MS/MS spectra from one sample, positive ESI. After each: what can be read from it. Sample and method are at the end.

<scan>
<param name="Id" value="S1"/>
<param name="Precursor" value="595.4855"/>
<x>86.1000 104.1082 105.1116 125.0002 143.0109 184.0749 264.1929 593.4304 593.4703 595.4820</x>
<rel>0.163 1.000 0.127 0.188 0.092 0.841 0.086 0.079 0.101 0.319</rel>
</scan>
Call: Ion formula probably C32H69NO6P+. The selected precursor is its M+1 isotope peak. (p = 0.65). Eluted at 8.7 min.

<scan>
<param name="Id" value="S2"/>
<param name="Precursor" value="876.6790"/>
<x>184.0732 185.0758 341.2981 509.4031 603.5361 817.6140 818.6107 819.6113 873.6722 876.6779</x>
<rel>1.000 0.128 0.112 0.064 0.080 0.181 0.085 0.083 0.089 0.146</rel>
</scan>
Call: Ion C52H95NO7P+, likely [M+H]+ of C52H94NO7P; structure open. This scan alone may not settle the call. (p = 0.84). Eluted at 8.7 min.
Peaks:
876.6779 C52H95NO7P+ precursor
818.6107 C48H85NO7P+
817.6140 C49H86O7P+
603.5361 C39H71O4+
509.4031 C34H53O3+

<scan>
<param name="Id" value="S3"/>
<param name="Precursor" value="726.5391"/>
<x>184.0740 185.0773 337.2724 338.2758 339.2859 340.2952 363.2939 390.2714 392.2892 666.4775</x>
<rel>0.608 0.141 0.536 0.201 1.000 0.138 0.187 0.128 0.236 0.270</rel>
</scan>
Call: Ion formula probably C41H77NO7P+. Eluted at 7.7 min.

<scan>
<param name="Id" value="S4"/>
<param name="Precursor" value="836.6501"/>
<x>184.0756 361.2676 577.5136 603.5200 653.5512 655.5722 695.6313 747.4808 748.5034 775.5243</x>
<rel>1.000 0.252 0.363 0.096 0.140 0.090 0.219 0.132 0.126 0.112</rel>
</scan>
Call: Ion formula probably C49H91NO7P+. (p = 0.74). Eluted at 8.1 min.

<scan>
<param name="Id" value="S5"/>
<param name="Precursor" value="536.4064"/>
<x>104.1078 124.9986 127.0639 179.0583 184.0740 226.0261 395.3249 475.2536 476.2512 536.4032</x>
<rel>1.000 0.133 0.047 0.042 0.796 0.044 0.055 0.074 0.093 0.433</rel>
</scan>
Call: Tentatively the lipid LPC O-20:1 (C28H58NO6P, [M+H]+). (p = 0.53). Eluted at 7.7 min.
Peaks:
536.4032 C28H59NO6P+ precursor
104.1078 C5H14NO+

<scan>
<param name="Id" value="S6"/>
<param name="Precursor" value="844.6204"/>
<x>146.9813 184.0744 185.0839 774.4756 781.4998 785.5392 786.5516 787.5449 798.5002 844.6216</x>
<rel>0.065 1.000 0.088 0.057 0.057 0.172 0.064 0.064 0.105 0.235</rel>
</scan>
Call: Ion formula probably C50H87NO7P+. (p = 0.62). Eluted at 9.3 min.

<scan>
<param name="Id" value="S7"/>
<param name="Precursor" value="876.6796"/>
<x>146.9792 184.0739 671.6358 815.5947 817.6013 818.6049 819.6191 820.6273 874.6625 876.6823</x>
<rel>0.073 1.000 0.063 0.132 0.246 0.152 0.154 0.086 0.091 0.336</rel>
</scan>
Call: Tentatively the lipid PC O-44:6 (C52H94NO7P, [M+H]+). (p = 0.58). Eluted at 8.9 min.
Peaks:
876.6823 C52H95NO7P+ precursor
820.6273 C48H87NO7P+
819.6191 C48H86NO7P+•
818.6049 C48H85NO7P+
671.6358 C45H83O3+

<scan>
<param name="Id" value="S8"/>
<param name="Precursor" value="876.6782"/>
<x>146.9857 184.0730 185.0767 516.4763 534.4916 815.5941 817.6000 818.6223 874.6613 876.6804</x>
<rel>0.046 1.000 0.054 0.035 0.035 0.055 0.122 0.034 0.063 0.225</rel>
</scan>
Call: Ion formula probably C52H95NO7P+. This scan alone may not settle the call. (p = 0.85). Eluted at 9.5 min.

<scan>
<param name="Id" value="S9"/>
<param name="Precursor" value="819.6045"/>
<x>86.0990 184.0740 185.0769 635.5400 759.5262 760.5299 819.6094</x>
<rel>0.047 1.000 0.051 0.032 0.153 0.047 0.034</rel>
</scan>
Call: Ion formula probably C48H85NO7P+. The selected precursor is its M+1 isotope peak. (p = 0.61). Eluted at 9.5 min.

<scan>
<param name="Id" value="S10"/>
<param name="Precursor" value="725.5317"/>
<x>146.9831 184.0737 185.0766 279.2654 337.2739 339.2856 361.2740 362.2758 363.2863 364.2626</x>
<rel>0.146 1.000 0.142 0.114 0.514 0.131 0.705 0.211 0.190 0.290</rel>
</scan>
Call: No confident match or formula. Eluted at 8.7 min.

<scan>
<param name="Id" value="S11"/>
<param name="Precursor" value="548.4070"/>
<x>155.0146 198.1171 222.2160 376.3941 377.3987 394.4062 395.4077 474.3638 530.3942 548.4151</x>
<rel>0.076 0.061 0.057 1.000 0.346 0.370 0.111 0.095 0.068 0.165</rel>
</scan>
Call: Probably LPE O-24:2, C29H58NO6P, as [M+H]+. (p = 0.79). Eluted at 9.2 min.
Peaks:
548.4151 C29H59NO6P+ precursor
394.4062 C26H52NO+
376.3941 C26H50N+

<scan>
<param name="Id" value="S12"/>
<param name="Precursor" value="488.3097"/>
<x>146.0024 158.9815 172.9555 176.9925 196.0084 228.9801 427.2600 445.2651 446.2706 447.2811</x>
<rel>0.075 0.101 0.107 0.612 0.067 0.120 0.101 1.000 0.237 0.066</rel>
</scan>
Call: Composition C23H48NNaO6P+; not identified further. This scan alone may not settle the call. Eluted at 7.6 min.

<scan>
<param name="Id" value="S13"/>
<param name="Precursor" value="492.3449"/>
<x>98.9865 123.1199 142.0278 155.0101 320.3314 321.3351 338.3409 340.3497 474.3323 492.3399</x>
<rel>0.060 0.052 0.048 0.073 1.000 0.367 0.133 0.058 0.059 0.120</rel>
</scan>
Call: Tentatively the lipid LPE O-20:2 (C25H50NO6P, [M+H]+). This scan alone may not settle the call. (p = 0.59). Eluted at 7.7 min.
Peaks:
320.3314 C22H42N+
155.0101 C3H8O5P+
142.0278 C2H9NO4P+

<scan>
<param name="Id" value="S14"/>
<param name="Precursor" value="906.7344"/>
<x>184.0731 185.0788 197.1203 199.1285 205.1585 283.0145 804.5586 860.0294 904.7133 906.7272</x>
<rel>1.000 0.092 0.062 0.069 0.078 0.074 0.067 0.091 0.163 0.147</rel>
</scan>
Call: Ion C54H101NO7P+, likely [M+H]+ of C54H100NO7P; structure open. This scan alone may not settle the call. (p = 0.79). Eluted at 9.3 min.
Peaks:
906.7272 C54H101NO7P+ precursor
205.1585 C14H21O+

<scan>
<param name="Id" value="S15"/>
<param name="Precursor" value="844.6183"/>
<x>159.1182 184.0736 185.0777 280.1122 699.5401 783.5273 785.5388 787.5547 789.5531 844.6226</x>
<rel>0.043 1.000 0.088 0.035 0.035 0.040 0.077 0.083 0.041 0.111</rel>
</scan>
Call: Ion formula probably C48H88NNaO7P+. (p = 0.52). Eluted at 9.5 min.
Peaks:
844.6226 C48H88NNaO7P+ precursor
159.1182 C12H15+

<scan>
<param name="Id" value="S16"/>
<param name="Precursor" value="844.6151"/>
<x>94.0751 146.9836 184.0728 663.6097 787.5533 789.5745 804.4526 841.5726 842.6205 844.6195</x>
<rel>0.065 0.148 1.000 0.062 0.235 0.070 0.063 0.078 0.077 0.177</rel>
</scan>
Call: Tentatively the lipid PC O-42:8 (C50H86NO7P, [M+H]+). This scan alone may not settle the call. (p = 0.63). Eluted at 8.9 min.
Peaks:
844.6195 C50H87NO7P+ precursor
787.5533 C46H78NO7P+•

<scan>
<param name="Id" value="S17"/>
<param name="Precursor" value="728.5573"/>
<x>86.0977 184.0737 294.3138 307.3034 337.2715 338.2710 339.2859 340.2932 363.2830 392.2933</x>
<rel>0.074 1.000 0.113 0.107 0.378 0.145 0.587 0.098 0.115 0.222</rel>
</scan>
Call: Composition C41H79NO7P+; not identified further. This scan alone may not settle the call. (p = 0.96). Eluted at 7.6 min.
Peaks:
392.2933 C20H43NO4P+
338.2710 C20H36NO3+
86.0977 C5H12N+

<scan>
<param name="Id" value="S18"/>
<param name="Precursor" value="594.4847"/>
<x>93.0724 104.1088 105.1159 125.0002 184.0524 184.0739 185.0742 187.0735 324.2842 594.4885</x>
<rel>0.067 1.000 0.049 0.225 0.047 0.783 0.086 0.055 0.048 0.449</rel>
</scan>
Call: Ion C32H69NO6P+, likely [M+H]+ of C32H68NO6P; structure open. Likely class: Glycerophospholipids. This scan alone may not settle the call. (p = 0.86). Eluted at 8.8 min.
Peaks:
594.4885 C32H69NO6P+ precursor
187.0735 C5H16O5P+
125.0002 C2H6O4P+

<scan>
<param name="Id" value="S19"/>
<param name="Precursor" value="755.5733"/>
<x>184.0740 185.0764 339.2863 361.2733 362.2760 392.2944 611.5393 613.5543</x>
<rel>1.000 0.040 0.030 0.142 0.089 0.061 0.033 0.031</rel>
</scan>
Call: Ion formula probably C43H81NO7P+. The selected precursor is its M+1 isotope peak. (p = 0.54). Eluted at 9.3 min.

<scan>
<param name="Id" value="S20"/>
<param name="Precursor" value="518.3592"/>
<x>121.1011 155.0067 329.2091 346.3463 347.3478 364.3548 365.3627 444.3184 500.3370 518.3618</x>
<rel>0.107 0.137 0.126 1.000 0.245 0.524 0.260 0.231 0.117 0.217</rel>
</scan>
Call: Probably LPE O-22:3, C27H52NO6P, as [M+H]+. Eluted at 7.8 min.

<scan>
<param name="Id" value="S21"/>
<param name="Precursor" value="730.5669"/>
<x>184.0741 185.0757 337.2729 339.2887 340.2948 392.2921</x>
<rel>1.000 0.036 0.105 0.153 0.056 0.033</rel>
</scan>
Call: Ion formula probably C41H79NO7P+. The selected precursor is its M+2 isotope peak. (p = 0.50). Eluted at 8.0 min.

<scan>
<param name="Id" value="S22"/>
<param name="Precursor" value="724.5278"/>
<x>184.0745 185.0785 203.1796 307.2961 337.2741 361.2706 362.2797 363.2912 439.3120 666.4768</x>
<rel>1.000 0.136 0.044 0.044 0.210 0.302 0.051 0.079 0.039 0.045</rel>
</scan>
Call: Composition C41H75NO7P+; not identified further. This scan alone may not settle the call. (p = 0.96). Eluted at 8.6 min.
Peaks:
363.2912 C23H39O3+
337.2741 C21H37O3+
203.1796 C15H23+

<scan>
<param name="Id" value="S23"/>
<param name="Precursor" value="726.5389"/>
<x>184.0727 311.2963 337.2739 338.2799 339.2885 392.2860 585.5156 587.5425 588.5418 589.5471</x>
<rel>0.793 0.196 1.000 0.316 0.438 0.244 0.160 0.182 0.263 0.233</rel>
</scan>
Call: Ion formula probably C41H77NO7P+. (p = 0.58). Eluted at 7.6 min.
Peaks:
587.5425 C39H71O3+
337.2739 C21H37O3+
311.2963 C20H39O2+

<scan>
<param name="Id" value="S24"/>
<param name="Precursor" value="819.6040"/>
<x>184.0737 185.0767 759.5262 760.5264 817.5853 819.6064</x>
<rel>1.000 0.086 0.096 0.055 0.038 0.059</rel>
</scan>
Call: Tentatively the lipid PC O-40:7 (C48H84NO7P, [M+H]+). The selected precursor is its M+1 isotope peak. (p = 0.61). Eluted at 9.5 min.

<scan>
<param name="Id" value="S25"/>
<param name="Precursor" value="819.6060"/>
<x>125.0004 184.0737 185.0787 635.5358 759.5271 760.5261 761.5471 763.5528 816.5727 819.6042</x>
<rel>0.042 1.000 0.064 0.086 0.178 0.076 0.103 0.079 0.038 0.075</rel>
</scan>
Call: Tentatively the lipid PC O-40:7 (C48H84NO7P, [M+H]+). The selected precursor is its M+1 isotope peak. (p = 0.51). Eluted at 8.9 min.

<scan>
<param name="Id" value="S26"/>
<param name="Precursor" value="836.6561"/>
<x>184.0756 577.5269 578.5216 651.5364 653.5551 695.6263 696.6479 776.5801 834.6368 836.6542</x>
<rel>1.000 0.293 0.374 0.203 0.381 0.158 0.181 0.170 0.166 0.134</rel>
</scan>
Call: Tentatively the lipid PS O-39:1 (C45H88NO9P, [M+NH4]+). The selected precursor is its M+1 isotope peak. (p = 0.50). Eluted at 8.3 min.

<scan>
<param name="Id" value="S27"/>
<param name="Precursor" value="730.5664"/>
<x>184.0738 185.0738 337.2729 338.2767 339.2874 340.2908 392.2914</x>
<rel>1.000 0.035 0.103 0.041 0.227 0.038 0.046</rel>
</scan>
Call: Ion formula probably C41H79NO7P+. The selected precursor is its M+2 isotope peak. (p = 0.65). Eluted at 7.8 min.

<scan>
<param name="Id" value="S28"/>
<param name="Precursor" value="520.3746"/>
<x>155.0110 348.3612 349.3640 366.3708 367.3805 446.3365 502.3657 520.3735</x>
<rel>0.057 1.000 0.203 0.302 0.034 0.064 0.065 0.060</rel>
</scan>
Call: Ion formula probably C27H55NO6P+. This scan alone may not settle the call. Eluted at 8.4 min.

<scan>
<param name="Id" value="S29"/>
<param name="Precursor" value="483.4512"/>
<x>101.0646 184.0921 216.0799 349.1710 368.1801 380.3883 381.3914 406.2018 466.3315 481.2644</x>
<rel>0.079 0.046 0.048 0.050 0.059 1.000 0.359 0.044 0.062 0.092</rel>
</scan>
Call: Ion formula probably C29H59N2O3+. (p = 0.65). Eluted at 9.3 min.
Peaks:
380.3883 C25H50NO+
Possible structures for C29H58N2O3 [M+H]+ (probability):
carboxymethyl-[3-(docosanoylamino)propyl]-dimethylazanium, CCCCCCCCCCCCCCCCCCCCCC(=O)NCCC[N+](C)(C)CC(=O)[O-], p=0.43
not listed, p=0.57

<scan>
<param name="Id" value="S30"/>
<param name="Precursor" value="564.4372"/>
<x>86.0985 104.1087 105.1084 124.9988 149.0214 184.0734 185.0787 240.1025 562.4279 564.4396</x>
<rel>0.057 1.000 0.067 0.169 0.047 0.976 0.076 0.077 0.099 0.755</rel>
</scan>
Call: Ion formula probably C30H63NO6P+. This scan alone may not settle the call. Eluted at 8.5 min.

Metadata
Source: Homo sapiens
Mass spectrometer: maXis
Study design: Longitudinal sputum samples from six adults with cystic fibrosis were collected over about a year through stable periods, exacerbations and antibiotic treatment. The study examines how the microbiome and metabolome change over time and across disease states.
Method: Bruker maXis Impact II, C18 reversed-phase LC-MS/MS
Clinical group: cystic fibrosis
Extract: ethyl acetate and methanol
Material: sputum
Data set: Longitudinal CF Sputum Samples
